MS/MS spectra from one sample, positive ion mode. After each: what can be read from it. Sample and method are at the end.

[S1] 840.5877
146.982 [57][C2H5NaO4P+]  184.073 [100]  185.080 [10][C9H13O4+]  226.955 [11]  600.510 [9]  635.531 [16]  657.420 [9]  657.517 [42]
658.528 [20]  781.521 [60]  782.434 [10]  782.521 [37][C45H76NaO7P+•]  783.513 [11]  840.586 [30][precursor]
Best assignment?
Best ion formula, uncertain: C48H84NNaO7P+. Class: Glycerophospholipids. Elutes at 7.5 min.

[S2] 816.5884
146.982 [11][C2H5NaO4P+]  184.074 [100]  185.076 [8]  611.547 [2]  631.502 [3]  633.520 [8]  755.499 [7]  756.493 [5]
757.514 [11][C43H75NaO7P+ (C3H9N lost)]  758.519 [5]  759.521 [2]  814.565 [3]  816.583 [6][precursor]
Identity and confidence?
Best ion formula, uncertain: C46H84NNaO7P+. Class: Glycerophospholipids. Elutes at 8.0 min.

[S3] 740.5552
146.983 [29]  184.012 [5]  184.073 [100]  195.007 [6]  200.953 [10]  355.268 [6]  535.501 [18]  537.466 [5]
557.493 [7]  681.410 [5]  681.479 [34]  682.482 [13]  683.498 [8][C37H73NaO7P+ (C3H7N lost)]  740.544 [16]
What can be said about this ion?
Best ion formula, uncertain: C40H80NNaO7P+. Class: Glycerophospholipids. Elutes at 8.1 min.

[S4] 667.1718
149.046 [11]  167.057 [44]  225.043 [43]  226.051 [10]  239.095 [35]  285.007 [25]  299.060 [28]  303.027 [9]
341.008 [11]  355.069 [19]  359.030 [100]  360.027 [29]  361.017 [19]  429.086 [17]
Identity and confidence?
Likely siloxane background ion. Elutes at 8.6 min.

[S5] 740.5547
146.981 [28][C2H5NaO4P+]  158.968 [10]  161.130 [8]  184.073 [100]  200.949 [26]  226.948 [10]  336.929 [10]  404.914 [9]
535.497 [13]  536.503 [11]  557.488 [9]  681.488 [36]  682.471 [12]  683.344 [8]
Identity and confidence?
Best ion formula, uncertain: C40H80NNaO7P+. Class: Glycerophospholipids. Elutes at 8.6 min.

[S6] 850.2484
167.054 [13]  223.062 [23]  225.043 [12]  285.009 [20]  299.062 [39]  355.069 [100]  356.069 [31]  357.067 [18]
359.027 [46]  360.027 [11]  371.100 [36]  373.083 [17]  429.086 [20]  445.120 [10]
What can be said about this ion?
Likely siloxane background ion. Elutes at 9.3 min.

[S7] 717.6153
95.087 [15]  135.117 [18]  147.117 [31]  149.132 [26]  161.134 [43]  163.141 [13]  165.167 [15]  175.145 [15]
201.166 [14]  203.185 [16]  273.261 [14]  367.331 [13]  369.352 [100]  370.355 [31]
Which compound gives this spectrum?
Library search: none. Formula: undetermined. By mass alone: 149.132 C11H17+, 147.117 C11H15+, 135.117 C10H15+. Elutes at 9.4 min.

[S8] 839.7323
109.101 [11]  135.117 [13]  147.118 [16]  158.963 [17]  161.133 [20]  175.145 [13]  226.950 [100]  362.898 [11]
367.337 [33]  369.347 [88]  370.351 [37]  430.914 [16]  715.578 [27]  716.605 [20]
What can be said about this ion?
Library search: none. Formula: undetermined. By mass alone: 161.133 C12H17+, 135.117 C10H15+, 109.101 C8H13+. Elutes at 9.5 min.

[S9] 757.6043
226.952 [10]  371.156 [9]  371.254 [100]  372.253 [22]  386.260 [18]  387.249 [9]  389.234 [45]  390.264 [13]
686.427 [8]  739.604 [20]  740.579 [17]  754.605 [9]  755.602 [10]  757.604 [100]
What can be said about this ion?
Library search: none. Candidate ion formulas, none certain: C41H81N4O8+, score 0.64. The first would be C41H77N3O8 as [M+NH4]+. If C41H81N4O8+: fragments: 740.579 C41H78N3O8+, 390.264 C23H36NO4+, 387.249 C19H35N2O6+, 372.253 C23H34NO3+, 371.254 C19H35N2O5+. Mass differences fit NH3 to 740.579. Elutes at 9.9 min.

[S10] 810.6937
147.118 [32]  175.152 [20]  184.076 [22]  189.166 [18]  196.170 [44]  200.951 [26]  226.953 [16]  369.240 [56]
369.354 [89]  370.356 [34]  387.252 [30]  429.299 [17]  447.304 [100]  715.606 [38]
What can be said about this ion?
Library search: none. Formula: undetermined. Elutes at 9.9 min.

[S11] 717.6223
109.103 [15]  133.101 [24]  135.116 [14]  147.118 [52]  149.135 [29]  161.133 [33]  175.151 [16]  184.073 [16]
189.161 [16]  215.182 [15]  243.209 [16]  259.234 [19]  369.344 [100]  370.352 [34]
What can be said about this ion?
Best ion formula, uncertain: C42H85O8+. Much of the strong signal is not assigned to this ion. Elutes at 10.0 min.

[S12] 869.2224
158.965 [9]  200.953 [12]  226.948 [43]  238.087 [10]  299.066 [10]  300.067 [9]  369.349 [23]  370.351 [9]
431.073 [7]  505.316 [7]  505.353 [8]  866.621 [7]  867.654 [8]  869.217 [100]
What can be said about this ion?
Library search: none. Formula: undetermined. Elutes at 10.0 min.

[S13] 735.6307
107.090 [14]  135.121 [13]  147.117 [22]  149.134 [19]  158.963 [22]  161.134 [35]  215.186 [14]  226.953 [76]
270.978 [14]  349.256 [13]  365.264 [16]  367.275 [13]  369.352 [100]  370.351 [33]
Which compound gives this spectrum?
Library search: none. Formula: undetermined. By mass alone: 147.117 C11H15+. Elutes at 10.9 min.

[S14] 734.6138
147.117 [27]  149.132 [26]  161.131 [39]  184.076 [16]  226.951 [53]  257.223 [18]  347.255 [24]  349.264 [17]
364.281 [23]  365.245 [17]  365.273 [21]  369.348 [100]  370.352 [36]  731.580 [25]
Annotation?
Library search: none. Formula: undetermined. By mass alone: 149.132 C11H17+, 147.117 C11H15+. Elutes at 11.7 min.

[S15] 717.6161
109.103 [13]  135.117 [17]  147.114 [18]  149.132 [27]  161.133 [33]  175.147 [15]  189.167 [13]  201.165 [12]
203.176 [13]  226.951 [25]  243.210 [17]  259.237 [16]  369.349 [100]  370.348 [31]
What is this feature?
Best ion formula, uncertain: C49H81O3+. Elutes at 11.7 min.

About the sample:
Source given for the study: animalia
Instrument: maXis
Preparation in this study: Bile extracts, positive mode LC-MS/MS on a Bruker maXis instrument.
Method: positive mode LC-MS/MS, maXis
Material: bile
Project: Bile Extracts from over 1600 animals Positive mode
